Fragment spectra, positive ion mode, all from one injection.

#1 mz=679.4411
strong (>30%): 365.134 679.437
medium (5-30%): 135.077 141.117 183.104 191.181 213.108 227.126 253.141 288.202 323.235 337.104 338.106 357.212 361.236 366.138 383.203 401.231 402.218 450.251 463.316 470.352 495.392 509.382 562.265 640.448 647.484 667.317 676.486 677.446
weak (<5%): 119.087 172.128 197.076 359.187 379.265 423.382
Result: Tentative composition C36H64NaO10+. Observed at 488 s.
Peak assignments: 135.077 C7H12NaO+; 197.076 C8H14NaO4+; 213.108 C9H18NaO4+; 357.212 C15H33O9+; 379.265 C19H39O7+; 679.437 C36H64NaO10+ (precursor)

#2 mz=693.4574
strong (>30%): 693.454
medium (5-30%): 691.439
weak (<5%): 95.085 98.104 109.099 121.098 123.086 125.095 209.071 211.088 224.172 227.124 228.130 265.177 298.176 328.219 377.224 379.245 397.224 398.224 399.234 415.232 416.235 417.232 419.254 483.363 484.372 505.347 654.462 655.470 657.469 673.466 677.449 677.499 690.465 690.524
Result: Composition C37H66NaO10+; not identified further. Likely class: Glycerolipids. This ion alone may not settle the call. Observed at 495 s.
Peak assignments: 95.085 C7H11+; 227.124 C10H20NaO4+; 397.224 C21H33O7+; 693.454 C37H66NaO10+ (precursor)

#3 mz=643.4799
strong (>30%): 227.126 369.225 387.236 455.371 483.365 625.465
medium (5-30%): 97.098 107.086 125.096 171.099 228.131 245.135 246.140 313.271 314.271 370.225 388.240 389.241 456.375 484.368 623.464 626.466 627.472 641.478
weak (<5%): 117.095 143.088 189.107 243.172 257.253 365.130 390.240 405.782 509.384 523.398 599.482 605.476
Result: Tentative composition C36H67O9+. Observed at 501 s.
Peak assignments: 107.086 C8H11+; 125.096 C8H13O+; 171.099 C9H15O3+; 227.126 C12H19O4+; 245.135 C12H21O5+; 313.271 C19H37O3+; 369.225 C20H33O6+; 387.236 C20H35O7+; 455.371 C27H51O5+; 483.365 C28H51O6+; 509.384 C30H53O6+; 625.465 C36H65O8+ loss of H2O

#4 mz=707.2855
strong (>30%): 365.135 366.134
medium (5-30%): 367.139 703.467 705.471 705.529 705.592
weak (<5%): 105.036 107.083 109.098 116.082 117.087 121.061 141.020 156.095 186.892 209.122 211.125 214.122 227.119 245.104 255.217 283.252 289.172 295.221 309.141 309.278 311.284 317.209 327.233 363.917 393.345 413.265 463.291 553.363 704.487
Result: Tentative composition C40H44NaO10+. This ion alone may not settle the call. Observed at 524 s.
Peak assignments: 121.061 C6H10NaO+; 309.141 C18H22NaO3+; 327.233 C22H31O2+

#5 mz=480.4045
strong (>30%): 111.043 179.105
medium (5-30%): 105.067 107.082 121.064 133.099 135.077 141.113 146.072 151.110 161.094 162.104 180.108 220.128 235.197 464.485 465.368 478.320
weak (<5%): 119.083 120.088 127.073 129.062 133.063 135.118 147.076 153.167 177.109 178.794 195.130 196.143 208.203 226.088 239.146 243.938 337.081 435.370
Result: Tentative composition C29H54NO4+. Observed at 550 s.
Peak assignments: 111.043 C6H7O2+; 121.064 C8H9O+; 127.073 C7H11O2+; 133.063 C9H9O+; 133.099 C10H13+; 135.118 C10H15+; 151.110 C10H15O+; 161.094 C11H13O+; 179.105 C11H15O2+; 208.203 C14H26N+

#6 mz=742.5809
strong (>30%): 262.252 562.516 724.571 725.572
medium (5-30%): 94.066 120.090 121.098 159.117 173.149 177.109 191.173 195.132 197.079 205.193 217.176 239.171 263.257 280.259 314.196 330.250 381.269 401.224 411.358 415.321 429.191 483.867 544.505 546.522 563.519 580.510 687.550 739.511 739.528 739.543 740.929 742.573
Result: C42H80NO9+; most likely C42H79NO9 as [M+H]+. No structure assigned. Likely class: Sphingolipids. Observed at 551 s.
Peak assignments: 94.066 C6H8N+; 159.117 C12H15+; 197.079 C10H13O4+; 205.193 C15H25+; 217.176 C12H25O3+; 262.252 C18H32N+; 280.259 C18H34NO+; 314.196 C16H28NO5+; 544.505 C36H66NO2+; 546.522 C36H68NO2+; 562.516 C36H68NO3+; 580.510 C39H66NO2+; 724.571 C42H78NO8+ loss of H2O; 742.573 C42H80NO9+ (precursor)

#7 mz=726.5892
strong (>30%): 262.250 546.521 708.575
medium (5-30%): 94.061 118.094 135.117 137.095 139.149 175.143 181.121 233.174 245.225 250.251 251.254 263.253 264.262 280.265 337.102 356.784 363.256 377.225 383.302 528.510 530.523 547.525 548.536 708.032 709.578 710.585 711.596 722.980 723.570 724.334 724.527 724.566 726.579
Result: Tentatively the lipid HexCer 36:2;O2 (C42H79NO8, [M+H]+). Observed at 568 s.
Peak assignments: 135.117 C10H15+; 137.095 C9H13O+; 139.149 C10H19+; 181.121 C11H17O2+; 233.174 C12H25O4+; 245.225 C18H29+; 250.251 C17H32N+; 262.250 C18H32N+; 280.265 C18H34NO+; 528.510 C36H66NO+; 530.523 C36H68NO+; 546.521 C36H68NO2+; 548.536 C36H70NO2+; 708.575 C42H78NO7+ loss of H2O; 726.579 C42H80NO8+ (precursor)

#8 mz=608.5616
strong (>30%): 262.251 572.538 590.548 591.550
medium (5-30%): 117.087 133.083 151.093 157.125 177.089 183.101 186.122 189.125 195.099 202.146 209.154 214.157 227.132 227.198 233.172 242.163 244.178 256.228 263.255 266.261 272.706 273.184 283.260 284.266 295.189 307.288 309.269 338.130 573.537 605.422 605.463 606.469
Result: Tentative composition C38H74NO4+. Observed at 579 s.
Peak assignments: 177.089 C11H13O2+; 183.101 C10H15O3+; 189.125 C13H17O+; 195.099 C11H15O3+; 209.154 C13H21O2+; 214.157 C15H20N+; 227.198 C14H27O2+; 233.172 C12H25O4+; 256.228 C15H30NO2+; 262.251 C18H32N+; 273.184 C18H25O2+; 283.260 C18H35O2+; 295.189 C17H27O4+; 572.538 C38H70NO2+ loss of 2 H2O; 590.548 C38H72NO3+ loss of H2O

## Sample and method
Sample origin: Homo sapiens
Instrument: maXis
Material: skin swab
Dataset: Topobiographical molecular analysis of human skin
